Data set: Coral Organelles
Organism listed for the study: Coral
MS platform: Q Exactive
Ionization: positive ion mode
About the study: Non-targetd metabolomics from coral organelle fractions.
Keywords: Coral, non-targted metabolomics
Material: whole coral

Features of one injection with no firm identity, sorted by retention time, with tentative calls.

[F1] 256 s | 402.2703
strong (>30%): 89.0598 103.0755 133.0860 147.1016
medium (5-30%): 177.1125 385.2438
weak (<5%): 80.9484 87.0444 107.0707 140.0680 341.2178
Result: [M+NH4]+ of C17H36O9, probably COCCOCCOCCOCCOCCOCCOCCOCCO. Estimated probability 0.77.
Ranked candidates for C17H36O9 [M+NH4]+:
- COCCOCCOCCOCCOCCOCCOCCOCCO 77%
- none of these 23%

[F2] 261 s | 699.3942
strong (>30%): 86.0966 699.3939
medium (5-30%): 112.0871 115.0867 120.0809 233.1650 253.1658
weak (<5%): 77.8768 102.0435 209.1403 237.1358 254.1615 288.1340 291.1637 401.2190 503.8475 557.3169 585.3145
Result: Low-mass fragments fit 120.0809 C8H10N+, 115.0867 C5H11N2O+, 112.0871 C5H10N3+, 86.0966 C5H12N+. Possible markers: 120.0809 (phenylalanine immonium), 86.0966 (leucine or isoleucine immonium).

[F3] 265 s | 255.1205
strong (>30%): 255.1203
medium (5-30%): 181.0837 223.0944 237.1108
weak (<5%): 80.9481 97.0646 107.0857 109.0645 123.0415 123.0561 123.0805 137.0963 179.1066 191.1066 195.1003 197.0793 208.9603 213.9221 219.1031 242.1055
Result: Fragments: 237.1108 C11H18NaO4+, 223.0944 C10H16NaO4+, 181.0837 C8H14NaO3+, 179.1066 C11H15O2+, 137.0963 C9H13O+, 123.0415 C5H8NaO2+. Tentative composition C11H20NaO5+. Estimated probability 0.88.

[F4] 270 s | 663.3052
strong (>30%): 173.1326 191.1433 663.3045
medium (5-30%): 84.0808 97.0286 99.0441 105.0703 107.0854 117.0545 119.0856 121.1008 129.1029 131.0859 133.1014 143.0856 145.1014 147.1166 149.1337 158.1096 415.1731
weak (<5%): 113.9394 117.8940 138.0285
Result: Low-mass fragments fit 173.1326 C13H17+, 147.1166 C11H15+, 145.1014 C11H13+, 131.0859 C10H11+, 119.0856 C9H11+, 107.0854 C8H11+, 97.0286 C5H5O2+, 84.0808 C5H10N+.

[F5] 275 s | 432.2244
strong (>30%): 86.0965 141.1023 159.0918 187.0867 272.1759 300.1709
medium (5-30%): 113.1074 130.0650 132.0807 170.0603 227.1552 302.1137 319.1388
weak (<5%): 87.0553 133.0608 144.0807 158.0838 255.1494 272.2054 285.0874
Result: Tentative composition C21H30N5O5+. Estimated probability 0.88.

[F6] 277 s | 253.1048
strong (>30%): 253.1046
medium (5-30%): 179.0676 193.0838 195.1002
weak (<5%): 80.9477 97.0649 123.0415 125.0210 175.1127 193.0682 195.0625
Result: Peaks explained: 195.1002 C9H16NaO3+, 193.0838 C9H14NaO3+. Likely formula C11H18O5 ([M+Na]+, ion C11H18NaO5+). Estimated probability 0.74.

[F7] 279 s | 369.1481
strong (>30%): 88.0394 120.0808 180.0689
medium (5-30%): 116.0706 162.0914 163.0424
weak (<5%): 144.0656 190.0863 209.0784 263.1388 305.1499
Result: Ranked ion formulas (unconfirmed): C17H25N2O5S+, score 0.76. The first would be C17H24N2O5S as [M+H]+. Low-mass fragments fit 120.0808 C8H10N+, 116.0706 C5H10NO2+, 88.0394 C3H6NO2+. Possible markers: 120.0808 (phenylalanine immonium).

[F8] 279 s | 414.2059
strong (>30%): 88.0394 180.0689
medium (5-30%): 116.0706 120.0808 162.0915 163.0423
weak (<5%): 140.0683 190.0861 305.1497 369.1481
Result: Ranked ion formulas (unconfirmed): C19H32N3O5S+, score 0.71. The first would be C19H31N3O5S as [M+H]+. Low-mass fragments fit 120.0808 C8H10N+, 116.0706 C5H10NO2+, 88.0394 C3H6NO2+.

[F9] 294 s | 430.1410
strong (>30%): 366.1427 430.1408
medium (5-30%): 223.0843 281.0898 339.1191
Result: Fragments: 366.1427 C18H21N3NaO4+, 281.0898 C14H14N2NaO3+, 223.0843 C12H12N2NaO+. Tentative composition C19H25N3NaO5S+. Estimated probability 0.54.

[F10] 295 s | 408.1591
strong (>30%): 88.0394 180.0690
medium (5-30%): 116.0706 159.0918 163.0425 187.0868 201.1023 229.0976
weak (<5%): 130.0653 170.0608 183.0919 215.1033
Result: Ranked ion formulas (unconfirmed): C19H26N3O5S+, score 0.84. The first would be C19H25N3O5S as [M+H]+. If C19H26N3O5S+: fragments: 180.0690 C6H14NO3S+, 88.0394 C3H6NO2+.

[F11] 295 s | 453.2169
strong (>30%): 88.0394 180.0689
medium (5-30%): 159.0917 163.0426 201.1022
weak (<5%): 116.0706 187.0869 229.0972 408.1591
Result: Ranked ion formulas (unconfirmed): C21H33N4O5S+, score 0.56. The first would be C21H32N4O5S as [M+H]+. Low-mass fragments fit 159.0917 C10H11N2+, 88.0394 C3H6NO2+.

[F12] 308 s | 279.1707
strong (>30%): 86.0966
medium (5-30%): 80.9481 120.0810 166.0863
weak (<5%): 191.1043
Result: Main product ions: 166.0863 C9H12NO2+, 120.0810 C8H10N+, 86.0966 C5H12N+. [M+H]+ of C15H22N2O3; a weak lead is H-Leu-Phe-OH, CC(C)CC(N)C(=O)NC(Cc1ccccc1)C(=O)O or something close to it. Estimated probability 0.52.
Ranked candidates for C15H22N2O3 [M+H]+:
- H-Leu-Phe-OH, CC(C)CC(N)C(=O)NC(Cc1ccccc1)C(=O)O 52%
- H-Ile-Phe, CCC(C)C(N)C(=O)NC(Cc1ccccc1)C(=O)O 6%
- none of these 42%

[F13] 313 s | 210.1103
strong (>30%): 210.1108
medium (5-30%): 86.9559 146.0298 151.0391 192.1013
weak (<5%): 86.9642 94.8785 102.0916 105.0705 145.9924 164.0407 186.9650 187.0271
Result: Composition C9H17NNaO3+; not identified further. This ion alone may not settle the call.

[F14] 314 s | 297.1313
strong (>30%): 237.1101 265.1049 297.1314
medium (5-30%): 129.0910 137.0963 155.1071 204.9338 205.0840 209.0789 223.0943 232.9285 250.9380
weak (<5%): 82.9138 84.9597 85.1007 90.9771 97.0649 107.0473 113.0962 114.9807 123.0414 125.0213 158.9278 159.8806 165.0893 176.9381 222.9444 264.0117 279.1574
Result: Fragment formulas: 265.1049 C12H18NaO5+, 237.1101 C11H18NaO4+, 223.0943 C10H16NaO4+, 209.0789 C9H14NaO4+, 155.1071 C9H15O2+, 137.0963 C9H13O+. Tentative composition C13H22NaO6+. Estimated probability 0.57.

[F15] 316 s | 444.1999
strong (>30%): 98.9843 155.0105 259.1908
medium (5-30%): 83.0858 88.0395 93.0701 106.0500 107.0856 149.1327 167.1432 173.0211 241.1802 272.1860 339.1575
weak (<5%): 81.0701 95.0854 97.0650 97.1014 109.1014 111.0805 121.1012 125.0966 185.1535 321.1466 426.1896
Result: Ranked ion formulas (unconfirmed): C17H35NO10P+, score 0.64; C22H31NNaO7+, score 0.18. If C17H35NO10P+: fragment formulas: 259.1908 C14H27O4+, 155.0105 C3H8O5P+, 98.9843 H4O4P+.

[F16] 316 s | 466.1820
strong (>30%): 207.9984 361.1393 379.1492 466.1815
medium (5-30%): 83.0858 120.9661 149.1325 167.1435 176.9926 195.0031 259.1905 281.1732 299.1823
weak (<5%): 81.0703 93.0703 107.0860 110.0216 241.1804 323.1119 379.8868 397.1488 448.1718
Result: Ranked ion formulas (unconfirmed): C17H34NNaO10P+, score 0.32. Low-mass fragments fit 167.1435 C11H19O+, 149.1325 C11H17+, 83.0858 C6H11+.
